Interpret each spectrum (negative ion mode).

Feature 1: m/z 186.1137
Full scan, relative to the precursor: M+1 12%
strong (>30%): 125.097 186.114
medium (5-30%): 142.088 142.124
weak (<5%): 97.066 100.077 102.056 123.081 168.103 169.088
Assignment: Tentatively 9-amino-9-oxononanoic acid, NC(=O)CCCCCCCC(=O)O (C9H17NO3, [M-H]-). Retention 218 s. CE 30.
Peak formulas, by exact mass: 186.114: precursor | 169.088: C9H13O3- (loss of NH3) | 142.124: C8H16NO- (loss of CO2) | 142.088: C7H12NO2- (loss of C2H4O) | 125.097: C8H13O- (loss of CH3NO2) | 102.056: C4H8NO2- (loss of C5H8O)
Candidates for C9H17NO3 [M-H]-, with the chance of each: 9-amino-9-oxononanoic acid, NC(=O)CCCCCCCC(=O)O (0.60) | 8-amino-2-methyl-8-oxooctanoic acid, CC(CCCCCC(N)=O)C(=O)O (0.04) | none of these (0.36)

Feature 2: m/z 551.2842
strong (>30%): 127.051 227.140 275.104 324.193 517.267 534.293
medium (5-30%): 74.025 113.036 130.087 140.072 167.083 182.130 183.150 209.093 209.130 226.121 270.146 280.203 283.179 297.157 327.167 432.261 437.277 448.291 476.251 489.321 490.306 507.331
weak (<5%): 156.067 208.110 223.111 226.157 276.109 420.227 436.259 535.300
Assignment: Ion C25H39N6O8-, likely [M-H]- of C25H40N6O8; structure open. This scan alone may not settle the call. The spectrum may be mixed. Retention 221 s. CE 30.
Peak formulas, by exact mass: 476.251: C23H34N5O6- (loss of C2H5NO2) | 437.277: C22H37N4O5- | 327.167: C14H23N4O5- | 324.193: C16H26N3O4- | 297.157: C13H21N4O4- | 280.203: C15H26N3O2- | 275.104: C14H15N2O4- | 270.146: C12H20N3O4- | 227.140: C11H19N2O3- | 226.157: C11H20N3O2- | 209.130: C11H17N2O2- | 209.093: C10H13N2O3- | 183.150: C10H19N2O- | 182.130: C9H16N3O- | 167.083: C8H11N2O2- | 140.072: C7H10NO2- | 130.087: C6H12NO2- | 127.051: C5H7N2O2- | 113.036: C4H5N2O2- | 74.025: C2H4NO2-

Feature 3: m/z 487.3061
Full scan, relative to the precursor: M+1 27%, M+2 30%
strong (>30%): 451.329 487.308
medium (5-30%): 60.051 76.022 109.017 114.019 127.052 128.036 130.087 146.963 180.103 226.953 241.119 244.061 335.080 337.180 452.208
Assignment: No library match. Tentative formulas, best first: C24H44ClN4O4- 0.08. Precursor loses HCl to 451.329. Low-mass fragments fit 130.087 C6H12NO2-, 128.036 C5H6NO3-, 114.019 C4H4NO3-. Retention 221 s. CE 30.

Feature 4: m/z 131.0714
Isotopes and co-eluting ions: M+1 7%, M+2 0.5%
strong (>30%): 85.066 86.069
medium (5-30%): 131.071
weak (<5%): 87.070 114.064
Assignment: Ion formula C6H11O3-; adduct and structure open. Some main peaks are unassigned, so the spectrum may be mixed. Retention 221 s. CE 30.

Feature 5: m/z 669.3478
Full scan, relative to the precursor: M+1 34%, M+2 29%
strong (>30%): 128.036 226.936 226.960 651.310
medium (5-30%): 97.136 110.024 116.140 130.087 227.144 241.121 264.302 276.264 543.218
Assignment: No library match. No confident formula. Low-mass fragments fit 130.087 C6H12NO2-, 128.036 C5H6NO3-, 110.024 C5H4NO2-. Retention 222 s. CE 30.

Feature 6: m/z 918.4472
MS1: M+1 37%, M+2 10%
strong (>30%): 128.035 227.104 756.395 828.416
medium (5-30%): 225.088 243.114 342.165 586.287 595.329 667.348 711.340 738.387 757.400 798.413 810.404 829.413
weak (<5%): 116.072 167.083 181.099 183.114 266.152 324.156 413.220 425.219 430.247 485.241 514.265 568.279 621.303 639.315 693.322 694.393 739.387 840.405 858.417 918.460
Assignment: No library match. No confident formula. Precursor loses C6H10O5 to 756.395. Low-mass fragments fit 128.035 C5H6NO3-. Retention 222 s. CE 30.

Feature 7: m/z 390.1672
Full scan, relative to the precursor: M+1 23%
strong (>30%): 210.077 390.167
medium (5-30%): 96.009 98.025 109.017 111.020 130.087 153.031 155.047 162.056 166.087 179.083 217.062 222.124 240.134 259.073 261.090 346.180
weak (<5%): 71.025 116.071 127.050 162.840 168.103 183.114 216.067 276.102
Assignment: Best ion formula, uncertain: C19H24N3O6-. Retention 224 s. CE 30.
Peak formulas, by exact mass: 390.167: precursor | 259.073: C13H11N2O4- | 240.134: C11H18N3O3- | 222.124: C11H16N3O2- | 217.062: C11H9N2O3- | 216.067: C12H10NO3- | 210.077: C10H12NO4- | 179.083: C9H11N2O2- | 166.087: C9H12NO2- | 162.056: C9H8NO2- | 155.047: C6H7N2O3- | 153.031: C6H5N2O3- | 130.087: C6H12NO2- | 111.020: C4H3N2O2- | 98.025: C4H4NO2- | 96.009: C4H2NO2-

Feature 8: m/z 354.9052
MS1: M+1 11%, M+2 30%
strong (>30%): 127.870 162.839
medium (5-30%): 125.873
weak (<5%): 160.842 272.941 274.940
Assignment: Likely inorganic or metal-containing ion. Retention 226 s. CE 30.

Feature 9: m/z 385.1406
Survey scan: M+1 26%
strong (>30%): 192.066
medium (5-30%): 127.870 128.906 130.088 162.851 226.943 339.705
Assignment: Best ion formula, uncertain: C20H21N2O6-. Retention 228 s. CE 30.
Peak formulas, by exact mass: 192.066: C10H10NO3- | 130.088: C6H12NO2-

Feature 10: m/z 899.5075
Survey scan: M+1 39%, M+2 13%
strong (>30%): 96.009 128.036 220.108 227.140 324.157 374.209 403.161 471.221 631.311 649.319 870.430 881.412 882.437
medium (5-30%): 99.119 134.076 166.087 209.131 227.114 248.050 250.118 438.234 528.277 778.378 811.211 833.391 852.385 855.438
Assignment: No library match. No confident formula. Low-mass fragments fit 166.087 C9H12NO2-, 128.036 C5H6NO3-, 96.009 C4H2NO2-. Retention 229 s. CE 30.

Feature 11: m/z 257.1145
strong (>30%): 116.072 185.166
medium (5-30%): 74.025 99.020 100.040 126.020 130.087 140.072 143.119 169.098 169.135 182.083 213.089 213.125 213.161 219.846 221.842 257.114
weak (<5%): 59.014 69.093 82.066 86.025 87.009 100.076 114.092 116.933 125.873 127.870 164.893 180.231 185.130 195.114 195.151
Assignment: Ion C11H17N2O5-, likely [M-H]- of C11H18N2O5; structure open. Class: Carboxylic acids and derivatives. This scan alone may not settle the call. The spectrum may be mixed. Retention 229 s. CE 30.
Peak formulas, by exact mass: 257.114: precursor | 213.125: C10H17N2O3- (loss of CO2) | 213.089: C9H13N2O4- (loss of C2H4O) | 195.114: C10H15N2O2- (loss of CH2O3) | 185.130: C9H17N2O2- (loss of C2O3) | 182.083: C9H12NO3- (loss of C2H5NO2) | 169.135: C9H17N2O- (loss of C2O4) | 169.098: C8H13N2O2- (loss of C3H4O3) | 143.119: C7H15N2O- | 140.072: C7H10NO2- | 130.087: C6H12NO2- | 126.020: C5H4NO3- | 116.072: C5H10NO2- | 114.092: C6H12NO- | 100.040: C4H6NO2- | 99.020: C3H3N2O2- | 74.025: C2H4NO2-

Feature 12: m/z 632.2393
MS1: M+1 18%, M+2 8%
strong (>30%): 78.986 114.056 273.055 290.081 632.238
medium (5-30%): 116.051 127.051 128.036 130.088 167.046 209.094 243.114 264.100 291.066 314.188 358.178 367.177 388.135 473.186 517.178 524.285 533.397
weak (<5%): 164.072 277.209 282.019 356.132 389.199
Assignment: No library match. No confident formula. Low-mass fragments fit 128.036 C5H6NO3-, 127.051 C5H7N2O2-, 116.051 C8H6N-, 114.056 C5H8NO2-. Retention 230 s. CE 30.

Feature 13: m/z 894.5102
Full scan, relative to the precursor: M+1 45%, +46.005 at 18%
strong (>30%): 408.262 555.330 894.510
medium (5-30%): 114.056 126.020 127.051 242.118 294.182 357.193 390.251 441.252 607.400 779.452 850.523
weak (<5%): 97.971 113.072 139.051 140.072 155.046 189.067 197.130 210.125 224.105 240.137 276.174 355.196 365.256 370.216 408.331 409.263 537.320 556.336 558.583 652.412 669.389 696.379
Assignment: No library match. No confident formula. Low-mass fragments fit 127.051 C5H7N2O2-, 126.020 C5H4NO3-, 114.056 C5H8NO2-. Retention 231 s. CE 30.

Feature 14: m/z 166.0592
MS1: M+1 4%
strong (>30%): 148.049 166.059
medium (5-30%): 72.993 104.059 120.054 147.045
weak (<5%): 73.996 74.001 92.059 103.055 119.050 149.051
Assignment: Ion formula C9H9O3-; adduct and structure open. What was isolated is the M+1 isotope of that ion. Retention 231 s. CE 30.

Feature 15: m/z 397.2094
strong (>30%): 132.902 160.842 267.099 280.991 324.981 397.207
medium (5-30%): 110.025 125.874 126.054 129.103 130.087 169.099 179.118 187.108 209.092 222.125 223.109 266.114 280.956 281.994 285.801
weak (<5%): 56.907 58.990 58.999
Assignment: Best ion formula, uncertain: C18H29N4O6-. This scan alone may not settle the call. Some main peaks are unassigned, so the spectrum may be mixed. The spectrum may be mixed. Retention 232 s. CE 30.

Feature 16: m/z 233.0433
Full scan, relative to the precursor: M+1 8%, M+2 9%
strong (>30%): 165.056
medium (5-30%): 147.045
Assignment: Likely 3-phenyllactic acid, O=C(O)C(O)Cc1ccccc1 (C9H10O3, [M-H+HCOONa]-). This ion alone may not settle the call. Retention 233 s. CE 30.
Peak formulas, by exact mass: 165.056: C9H9O3- (loss of CHNaO2) | 147.045: C9H7O2- (loss of CH3NaO3)

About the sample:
Source: Lacticaseibacillus casei
MS platform: Thermo Orbitrap Exploris 120
Study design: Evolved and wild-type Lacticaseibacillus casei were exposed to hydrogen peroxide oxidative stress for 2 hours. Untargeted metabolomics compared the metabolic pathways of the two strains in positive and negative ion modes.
Run details: method: negative ion mode, reversed phase; medium: MRS; genotype: wild type; dose: 1.5 mM; time: 2 hours; treatment: hydrogen peroxide oxidative stress; material: bacterial cells
Data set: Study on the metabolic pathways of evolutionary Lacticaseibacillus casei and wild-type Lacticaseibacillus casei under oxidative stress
